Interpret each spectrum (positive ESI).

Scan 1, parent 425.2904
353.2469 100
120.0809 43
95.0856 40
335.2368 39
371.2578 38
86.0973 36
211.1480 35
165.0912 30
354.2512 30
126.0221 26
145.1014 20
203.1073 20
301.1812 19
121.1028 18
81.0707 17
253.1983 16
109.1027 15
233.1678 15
Mass differences fit 3 H2O to 371.2578. Small ions: 145.1014 C11H13+, 120.0809 C8H10N+, 95.0856 C7H11+, 86.0973 C5H12N+, 81.0707 C6H9+. Possible markers: 120.0809 (phenylalanine immonium), 86.0973 (leucine or isoleucine immonium). tR 3.1 min.

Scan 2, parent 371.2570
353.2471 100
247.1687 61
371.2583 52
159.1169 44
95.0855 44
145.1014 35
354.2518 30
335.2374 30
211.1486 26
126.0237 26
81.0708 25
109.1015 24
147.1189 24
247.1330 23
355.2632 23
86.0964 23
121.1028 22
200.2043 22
Mass differences fit H2O to 353.2471, 2 H2O to 335.2374. Small ions: 159.1169 C12H15+, 145.1014 C11H13+, 109.1015 C8H13+, 95.0855 C7H11+, 81.0708 C6H9+. tR 3.1 min.

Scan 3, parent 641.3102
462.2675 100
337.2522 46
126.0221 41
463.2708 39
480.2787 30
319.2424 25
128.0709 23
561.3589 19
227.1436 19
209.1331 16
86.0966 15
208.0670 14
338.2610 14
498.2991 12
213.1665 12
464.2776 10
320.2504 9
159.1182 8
Small ions: 128.0709 C6H10NO2+, 86.0966 C5H12N+. tR 3.1 min.

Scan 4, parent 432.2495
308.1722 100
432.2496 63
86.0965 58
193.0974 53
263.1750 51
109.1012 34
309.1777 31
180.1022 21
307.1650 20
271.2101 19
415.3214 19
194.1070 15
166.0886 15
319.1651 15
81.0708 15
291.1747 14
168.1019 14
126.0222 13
Ion formula probably C23H34N3O5+. Another ion of the same compound would help confirm this. tR 3.1 min.

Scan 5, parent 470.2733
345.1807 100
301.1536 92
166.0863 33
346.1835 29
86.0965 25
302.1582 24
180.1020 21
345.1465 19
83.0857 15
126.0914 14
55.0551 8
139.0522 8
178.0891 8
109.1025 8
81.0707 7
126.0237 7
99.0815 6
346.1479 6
Small ions: 86.0965 C5H12N+, 83.0857 C6H11+, 81.0707 C6H9+, 55.0551 C4H7+. Possible markers: 86.0965 (leucine or isoleucine immonium). tR 3.2 min.

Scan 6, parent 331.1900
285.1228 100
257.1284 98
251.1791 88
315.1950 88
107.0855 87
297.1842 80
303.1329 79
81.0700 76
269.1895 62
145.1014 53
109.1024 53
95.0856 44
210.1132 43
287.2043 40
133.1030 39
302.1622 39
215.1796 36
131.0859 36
Main product ions: 269.1895 C19H25O+, 251.1791 C19H23+, 107.0855 C8H11+, 81.0700 C6H9+. Ion formula probably C20H27O4+. tR 3.2 min.

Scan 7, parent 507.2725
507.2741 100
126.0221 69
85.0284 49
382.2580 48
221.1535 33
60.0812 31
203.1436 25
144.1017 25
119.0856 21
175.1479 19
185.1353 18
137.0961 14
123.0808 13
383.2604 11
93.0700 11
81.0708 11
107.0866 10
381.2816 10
Fragments: 382.2580 C21H36NO5+, 221.1535 C14H21O2+, 203.1436 C14H19O+, 126.0221 C2H8NO3S+, 85.0284 C4H5O2+, 60.0812 C3H10N+. Ion C23H43N2O8S+, likely [M+H]+ of C23H42N2O8S; structure open. tR 3.2 min.
Possible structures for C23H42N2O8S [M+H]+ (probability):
  C[N+](C)(C)CC(CC(=O)[O-])OC(=O)CCCCCCCC=CCCCC(=O)NCCS(=O)(=O)O (in silico) 11%
  other 89%

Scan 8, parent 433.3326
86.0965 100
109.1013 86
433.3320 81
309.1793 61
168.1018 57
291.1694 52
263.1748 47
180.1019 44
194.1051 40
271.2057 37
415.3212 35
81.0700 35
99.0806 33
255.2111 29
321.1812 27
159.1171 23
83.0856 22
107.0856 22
Mass differences fit H2O to 415.3212. Small ions: 159.1171 C12H15+, 109.1013 C8H13+, 99.0806 C6H11O+, 86.0965 C5H12N+, 81.0700 C6H9+. Possible markers: 86.0965 (leucine or isoleucine immonium). tR 3.2 min.

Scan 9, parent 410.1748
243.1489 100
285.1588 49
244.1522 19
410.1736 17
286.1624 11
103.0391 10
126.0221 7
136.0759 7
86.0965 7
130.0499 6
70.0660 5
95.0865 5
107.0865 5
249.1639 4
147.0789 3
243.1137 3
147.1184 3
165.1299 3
Ion formula probably C19H28N3O5S+. tR 3.2 min.

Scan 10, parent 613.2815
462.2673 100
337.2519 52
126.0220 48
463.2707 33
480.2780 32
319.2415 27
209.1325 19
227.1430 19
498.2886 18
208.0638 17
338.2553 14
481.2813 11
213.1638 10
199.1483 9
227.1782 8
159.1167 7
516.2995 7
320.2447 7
Fragments: 462.2673 C22H40NO9+, 126.0220 C2H8NO3S+. Tentatively 3-Sulfocholyltaurine, CC(CCC(=O)NCCS(=O)(=O)O)C1CCC2C3C(O)CC4CC(OS(=O)(=O)O)CCC4(C)C3CC(O)C12C or a related isomer (C26H45NO10S2, [M+NH4]+). tR 3.2 min.
Possible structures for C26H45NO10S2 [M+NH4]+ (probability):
  3-Sulfocholyltaurine, CC(CCC(=O)NCCS(=O)(=O)O)C1CCC2C3C(O)CC4CC(OS(=O)(=O)O)CCC4(C)C3CC(O)C12C 28%
  CC(CCC(=O)NCCS(=O)(=O)O)C1CCC2C3C(OS(=O)(=O)O)CC4CC(O)CCC4(C)C3CC(O)C12C 14%
  CC(CCC(=O)NCCS(=O)(=O)O)C1CCC2C3C(O)CC4CC(O)CCC4(C)C3CC(OS(=O)(=O)O)C12C (in silico) 3%
  other 55%

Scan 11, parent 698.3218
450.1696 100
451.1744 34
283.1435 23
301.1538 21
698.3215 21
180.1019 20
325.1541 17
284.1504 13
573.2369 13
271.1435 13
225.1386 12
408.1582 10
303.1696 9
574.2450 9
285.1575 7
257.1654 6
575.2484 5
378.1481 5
Fragments: 450.1696 C21H28N3O6S+, 180.1019 C10H14NO2+. Ion C35H48N5O8S+, likely [M+H]+ of C35H47N5O8S; structure open. tR 3.2 min.

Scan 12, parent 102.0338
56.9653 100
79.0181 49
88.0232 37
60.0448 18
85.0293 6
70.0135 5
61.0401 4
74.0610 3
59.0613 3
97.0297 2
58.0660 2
Small ions: 85.0293 C4H5O2+. tR 3.2 min.

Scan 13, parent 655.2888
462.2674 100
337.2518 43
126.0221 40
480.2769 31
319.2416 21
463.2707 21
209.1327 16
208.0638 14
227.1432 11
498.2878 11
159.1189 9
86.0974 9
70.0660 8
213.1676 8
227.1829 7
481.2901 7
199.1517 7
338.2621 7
Fragment formulas: 498.2878 C26H44NO6S+, 480.2769 C26H42NO5S+, 227.1432 C16H19O+, 208.0638 C7H14NO4S+, 126.0221 C2H8NO3S+, 86.0974 C5H12N+. Ion C28H51N2O11S2+, likely [M+NH4]+ of C28H47NO11S2; structure open. tR 3.2 min.

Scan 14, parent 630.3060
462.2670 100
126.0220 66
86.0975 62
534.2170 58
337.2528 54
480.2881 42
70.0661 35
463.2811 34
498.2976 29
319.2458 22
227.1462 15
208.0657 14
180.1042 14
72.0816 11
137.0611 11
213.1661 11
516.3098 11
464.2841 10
Small ions: 72.0816 C4H10N+, 70.0661 C4H8N+. Possible markers: 70.0661 (proline immonium). tR 3.2 min.

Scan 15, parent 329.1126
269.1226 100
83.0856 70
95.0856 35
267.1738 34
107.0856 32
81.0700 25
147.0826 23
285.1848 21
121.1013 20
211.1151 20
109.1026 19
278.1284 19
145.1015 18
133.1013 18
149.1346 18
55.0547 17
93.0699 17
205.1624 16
Ion formula probably C17H17N2O5+. A better scan would help confirm this. tR 3.2 min.

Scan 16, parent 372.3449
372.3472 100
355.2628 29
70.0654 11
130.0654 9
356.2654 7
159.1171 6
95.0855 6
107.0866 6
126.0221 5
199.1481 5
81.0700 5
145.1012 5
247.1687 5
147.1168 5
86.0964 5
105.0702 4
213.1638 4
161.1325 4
Ion formula probably C22H46NO3+. A better scan would help confirm this. tR 3.2 min.

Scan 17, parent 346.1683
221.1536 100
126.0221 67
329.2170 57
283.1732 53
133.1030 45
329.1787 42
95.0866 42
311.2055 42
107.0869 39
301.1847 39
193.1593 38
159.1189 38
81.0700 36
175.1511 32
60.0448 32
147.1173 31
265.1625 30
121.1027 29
Ion formula probably C16H28NO5S+. A better scan would help confirm this. tR 3.3 min.

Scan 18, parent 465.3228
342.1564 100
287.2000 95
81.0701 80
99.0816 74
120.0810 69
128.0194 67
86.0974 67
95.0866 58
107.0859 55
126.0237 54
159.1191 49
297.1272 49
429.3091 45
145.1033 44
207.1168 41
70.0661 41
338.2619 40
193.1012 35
Small ions: 120.0810 C8H10N+, 107.0859 C8H11+, 81.0701 C6H9+, 70.0661 C4H8N+. Possible markers: 120.0810 (phenylalanine immonium), 70.0661 (proline immonium). tR 3.3 min.

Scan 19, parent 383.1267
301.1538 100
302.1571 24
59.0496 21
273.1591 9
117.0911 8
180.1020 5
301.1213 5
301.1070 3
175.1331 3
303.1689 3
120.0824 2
Ranked ion formulas (unconfirmed): C17H23N2O6S+ (score 0.23, explains 76%). Small ions: 59.0496 C3H7O+. tR 3.3 min.

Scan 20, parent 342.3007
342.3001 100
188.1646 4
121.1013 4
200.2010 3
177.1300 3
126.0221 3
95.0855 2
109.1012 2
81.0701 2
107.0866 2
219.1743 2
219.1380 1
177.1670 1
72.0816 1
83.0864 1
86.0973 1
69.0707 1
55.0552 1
Fragment formulas: 200.2010 C12H26NO+, 188.1646 C10H22NO2+, 121.1013 C9H13+. Ion formula probably C20H40NO3+. tR 3.3 min.

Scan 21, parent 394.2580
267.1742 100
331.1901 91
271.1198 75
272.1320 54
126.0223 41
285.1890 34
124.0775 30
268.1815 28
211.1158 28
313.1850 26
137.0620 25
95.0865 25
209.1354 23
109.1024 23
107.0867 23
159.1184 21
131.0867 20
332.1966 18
The ion is C22H36NO5+. A better scan would help confirm this. tR 3.3 min.

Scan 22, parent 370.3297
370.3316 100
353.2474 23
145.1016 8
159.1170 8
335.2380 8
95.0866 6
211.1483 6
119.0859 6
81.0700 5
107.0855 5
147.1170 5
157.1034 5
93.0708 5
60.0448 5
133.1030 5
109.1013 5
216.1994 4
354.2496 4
The ion is C22H44NO3+. A better scan would help confirm this. tR 3.3 min.

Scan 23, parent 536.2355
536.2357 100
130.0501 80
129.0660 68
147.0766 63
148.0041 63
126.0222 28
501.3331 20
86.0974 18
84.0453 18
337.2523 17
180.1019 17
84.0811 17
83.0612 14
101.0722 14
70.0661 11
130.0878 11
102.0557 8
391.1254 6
Small ions: 147.0766 C5H11N2O3+, 130.0501 C5H8NO3+, 129.0660 C5H9N2O2+, 86.0974 C5H12N+, 84.0453 C4H6NO+. Possible markers: 86.0974 (leucine or isoleucine immonium), 84.0453 (glutamate or glutamine fragment). tR 3.3 min.

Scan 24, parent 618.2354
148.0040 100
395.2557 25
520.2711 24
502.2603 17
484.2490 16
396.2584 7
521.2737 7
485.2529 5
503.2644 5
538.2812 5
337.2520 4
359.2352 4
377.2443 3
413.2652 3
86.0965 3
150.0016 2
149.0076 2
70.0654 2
Main product ions: 538.2812 C26H45NNaO7S+, 520.2711 C26H43NNaO6S+, 148.0040 C2H7NNaO3S+. Tentatively 3-Sulfocholyltaurine, CC(CCC(=O)NCCS(=O)(=O)O)C1CCC2C3C(O)CC4CC(OS(=O)(=O)O)CCC4(C)C3CC(O)C12C or a related isomer (C26H45NO10S2, [M+Na]+). tR 3.3 min.
Possible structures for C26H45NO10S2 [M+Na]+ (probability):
  3-Sulfocholyltaurine, CC(CCC(=O)NCCS(=O)(=O)O)C1CCC2C3C(O)CC4CC(OS(=O)(=O)O)CCC4(C)C3CC(O)C12C 14%
  CC(CCC(=O)NCCS(=O)(=O)O)C1CCC2C3C(OS(=O)(=O)O)CC4CC(O)CCC4(C)C3CC(O)C12C 9%
  CC(CCC(=O)NCCS(=O)(=O)O)C1CCC2C3C(OS(=O)(=O)O)C(O)C4CC(O)CCC4(C)C3CCC12C 7%
  other 70%

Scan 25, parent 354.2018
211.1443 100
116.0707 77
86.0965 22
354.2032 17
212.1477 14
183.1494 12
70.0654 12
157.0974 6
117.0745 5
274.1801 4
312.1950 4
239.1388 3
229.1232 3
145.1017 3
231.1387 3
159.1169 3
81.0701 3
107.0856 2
Fragments: 211.1443 C11H19N2O2+, 183.1494 C10H19N2O+, 116.0707 C5H10NO2+, 86.0965 C5H12N+. Ion C17H28N3O5+, likely [M+H]+ of C17H27N3O5; structure open. tR 3.3 min.

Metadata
Species: Mus musculus
Instrument: Q-Exactive
Preparation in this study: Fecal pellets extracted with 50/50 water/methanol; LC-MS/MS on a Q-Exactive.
Setting: On counter
Medium: high-fat diet
Latitude and longitude as deposited: 32.84 N, 117.26 W
Extract: 50/50 water/methanol
Dose: 8 weeks
Treatment: room air control
Genotype: LDLR knockout
Time: collection 6
Material: feces
Cage: 3
Project: Mouse Fecal Metabolites
